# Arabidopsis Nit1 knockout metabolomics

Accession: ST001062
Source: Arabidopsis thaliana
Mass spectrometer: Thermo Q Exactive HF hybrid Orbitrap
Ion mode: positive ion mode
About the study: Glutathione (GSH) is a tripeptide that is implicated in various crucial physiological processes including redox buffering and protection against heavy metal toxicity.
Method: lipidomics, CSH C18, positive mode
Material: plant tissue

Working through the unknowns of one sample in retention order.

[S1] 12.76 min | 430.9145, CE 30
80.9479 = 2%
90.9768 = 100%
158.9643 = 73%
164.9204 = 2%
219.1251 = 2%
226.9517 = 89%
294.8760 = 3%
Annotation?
Likely salt cluster ion: C6H6O12Na7+.

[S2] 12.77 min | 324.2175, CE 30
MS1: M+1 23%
77.8898 = 5%
149.0236 = 100% <C8H5O3+ (C10H25NO lost)>
205.0858 = 13%
239.2215 = 6%
Best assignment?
Likely Dipentyl phthalate, CCCCCOC(=O)c1ccccc1C(=O)OCCCCC or a close isomer (C18H26O4, [M+NH4]+). A better scan would help confirm this.

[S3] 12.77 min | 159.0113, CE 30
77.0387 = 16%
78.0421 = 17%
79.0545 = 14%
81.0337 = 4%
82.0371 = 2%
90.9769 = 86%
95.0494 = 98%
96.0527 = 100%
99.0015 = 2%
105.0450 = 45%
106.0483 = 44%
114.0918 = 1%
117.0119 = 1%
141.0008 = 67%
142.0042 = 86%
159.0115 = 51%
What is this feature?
Ion formula C6H7O3S+; adduct and structure open. Some main peaks are unassigned, so the spectrum may be mixed. The spectrum may be mixed.

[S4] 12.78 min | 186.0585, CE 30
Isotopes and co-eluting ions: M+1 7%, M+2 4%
93.0575 = 1% <C6H7N+•>
106.0653 = 6% <C7H8N+ (CH4O2S lost)>
168.0479 = 2% <C8H10NOS+ (H2O lost)>
186.0583 = 100% <C8H12NO2S+ (precursor)>
Best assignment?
Ion formula probably C8H12NO2S+. This spectrum alone may not be enough to confirm it.

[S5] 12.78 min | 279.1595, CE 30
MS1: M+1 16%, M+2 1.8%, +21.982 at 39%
80.9480 = 3%
149.0235 = 100% <C8H5O3+ (C8H18O lost)>
205.0857 = 2%
What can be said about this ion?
Tentatively Dibutyl phthalate, CCCCOC(=O)c1ccccc1C(=O)OCCCC or a related isomer (C16H22O4, [M+H]+). Likely class: Benzene and substituted derivatives.
Chance of each structure for C16H22O4 [M+H]+: Dibutyl phthalate, CCCCOC(=O)c1ccccc1C(=O)OCCCC 0.41 | Diisobutyl phthalate, CC(C)COC(=O)c1ccccc1C(=O)OCC(C)C 0.05 | Octyl hydrogen phthalate, CCCCCCCCOC(=O)c1ccccc1C(=O)O 0.05 | none of these 0.49

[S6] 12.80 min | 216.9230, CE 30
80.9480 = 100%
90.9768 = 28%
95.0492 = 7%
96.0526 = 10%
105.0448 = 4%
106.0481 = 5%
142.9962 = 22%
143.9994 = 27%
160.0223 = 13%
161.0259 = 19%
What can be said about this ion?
Likely salt cluster ion: C2O2ClF3Na3+. The spectrum may be mixed.

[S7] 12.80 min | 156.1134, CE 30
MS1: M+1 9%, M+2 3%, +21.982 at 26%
82.0653 = 1%
84.0810 = 14% <C5H10N+ (C2H4N2O lost)>
111.0918 = 100% <C6H11N2+ (CH3NO lost)>
112.0758 = 5% <C6H10NO+ (CH4N2 lost)>
156.1136 = 17% <C7H14N3O+ (precursor)>
Identity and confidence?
Likely formula C7H13N3O ([M+H]+, ion C7H14N3O+).

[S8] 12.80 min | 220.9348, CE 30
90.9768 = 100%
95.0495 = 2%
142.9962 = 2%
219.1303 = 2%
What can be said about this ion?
Likely inorganic or metal-containing ion.
